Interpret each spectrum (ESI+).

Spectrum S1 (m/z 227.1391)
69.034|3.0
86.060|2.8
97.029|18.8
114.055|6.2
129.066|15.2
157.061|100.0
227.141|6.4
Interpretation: [M+H]+ of C11H18N2O3, probably pentobarbital, CCCC(C)C1(CC)C(=O)NC(=O)NC1=O. Eluted at 4.7 min.
Annotated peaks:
  97.029 C5H5O2+
  114.055 C5H8NO2+
  129.066 C5H9N2O2+
  157.061 C6H9N2O3+
  227.141 C11H19N2O3+ (precursor)
Structure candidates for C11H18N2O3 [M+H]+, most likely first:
  pentobarbital, CCCC(C)C1(CC)C(=O)NC(=O)NC1=O, p=0.74
  something else, p=0.26

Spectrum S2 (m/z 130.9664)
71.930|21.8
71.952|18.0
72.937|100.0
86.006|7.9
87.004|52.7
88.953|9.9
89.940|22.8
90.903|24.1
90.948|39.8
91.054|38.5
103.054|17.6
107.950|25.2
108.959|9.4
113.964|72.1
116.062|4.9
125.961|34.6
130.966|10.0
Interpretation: Reads as inorganic or metal-containing ion. Eluted at 4.7 min.

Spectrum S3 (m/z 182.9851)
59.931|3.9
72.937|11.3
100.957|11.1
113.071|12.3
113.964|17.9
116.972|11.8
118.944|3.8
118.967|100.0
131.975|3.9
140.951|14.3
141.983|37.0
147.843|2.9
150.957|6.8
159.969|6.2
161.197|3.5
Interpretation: Reads as inorganic or metal-containing ion. Eluted at 4.7 min.

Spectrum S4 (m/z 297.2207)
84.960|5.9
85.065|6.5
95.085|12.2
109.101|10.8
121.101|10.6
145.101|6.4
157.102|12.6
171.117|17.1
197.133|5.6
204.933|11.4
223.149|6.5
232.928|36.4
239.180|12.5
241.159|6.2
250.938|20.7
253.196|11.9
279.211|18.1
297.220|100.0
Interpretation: Tentative composition C21H29O+. Eluted at 4.8 min.
Annotated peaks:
  85.065 C5H9O+
  95.085 C7H11+
  109.101 C8H13+
  121.101 C9H13+
  145.101 C11H13+
  157.102 C12H13+
  171.117 C13H15+
  197.133 C15H17+
  223.149 C17H19+
  239.180 C18H23+
  241.159 C17H21O+
  253.196 C19H25+
  279.211 C21H27+
  297.220 C21H29O+ (precursor)
Structure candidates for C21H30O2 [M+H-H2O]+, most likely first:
  16-Dehydropregnenolone, CC(=O)C1=CCC2C3CC=C4CC(O)CCC4(C)C3CCC12C, p=0.17
  something else, p=0.83

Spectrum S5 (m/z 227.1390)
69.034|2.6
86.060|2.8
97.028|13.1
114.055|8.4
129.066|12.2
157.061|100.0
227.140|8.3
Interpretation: [M+H]+ of C11H18N2O3, probably pentobarbital, CCCC(C)C1(CC)C(=O)NC(=O)NC1=O. Likely class: Azolidines. Eluted at 4.9 min.
Annotated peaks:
  97.028 C5H5O2+
  114.055 C5H8NO2+
  129.066 C5H9N2O2+
  157.061 C6H9N2O3+
  227.140 C11H19N2O3+ (precursor)
Structure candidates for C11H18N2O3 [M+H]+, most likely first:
  pentobarbital, CCCC(C)C1(CC)C(=O)NC(=O)NC1=O, p=0.74
  something else, p=0.26

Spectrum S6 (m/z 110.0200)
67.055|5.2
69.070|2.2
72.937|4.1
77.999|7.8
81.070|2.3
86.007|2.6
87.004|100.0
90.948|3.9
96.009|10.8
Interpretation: Probably not a sample metabolite as such: magnesium adduct ion, MgC2H4N3O+. A better scan would help confirm this. Eluted at 4.9 min.

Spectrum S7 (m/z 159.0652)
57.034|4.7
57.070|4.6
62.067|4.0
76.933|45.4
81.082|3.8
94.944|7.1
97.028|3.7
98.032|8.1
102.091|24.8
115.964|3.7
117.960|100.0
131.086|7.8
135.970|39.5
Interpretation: Reads as inorganic or metal-containing ion. A better scan would help confirm this. Eluted at 5.0 min.

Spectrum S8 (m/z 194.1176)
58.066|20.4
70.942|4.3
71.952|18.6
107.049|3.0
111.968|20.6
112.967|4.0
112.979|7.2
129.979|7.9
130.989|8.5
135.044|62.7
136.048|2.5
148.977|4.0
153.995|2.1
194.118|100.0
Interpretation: Ion C11H16NO2+, likely [M]+ of C11H16NO2; structure open. Eluted at 5.0 min.
Annotated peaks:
  58.066 C3H8N+
  107.049 C7H7O+
  135.044 C8H7O2+
  194.118 C11H16NO2+ (precursor)
Structure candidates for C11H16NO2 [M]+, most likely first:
  (4-carboxyphenyl)methyl-trimethylazanium, C[N+](C)(C)Cc1ccc(C(=O)O)cc1, p=0.48
  (3-carboxyphenyl)methyl-trimethylazanium, C[N+](C)(C)Cc1cccc(C(=O)O)c1, p=0.03
  something else, p=0.49

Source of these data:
Organism or sample type: Rattus
MS platform: Q Exactive
Preparation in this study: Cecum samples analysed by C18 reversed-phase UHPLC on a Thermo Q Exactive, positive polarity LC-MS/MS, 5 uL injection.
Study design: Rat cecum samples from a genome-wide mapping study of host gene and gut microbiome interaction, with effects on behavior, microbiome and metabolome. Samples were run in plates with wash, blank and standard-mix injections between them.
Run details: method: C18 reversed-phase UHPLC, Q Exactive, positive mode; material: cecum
Study: SEED - Rat Cecum
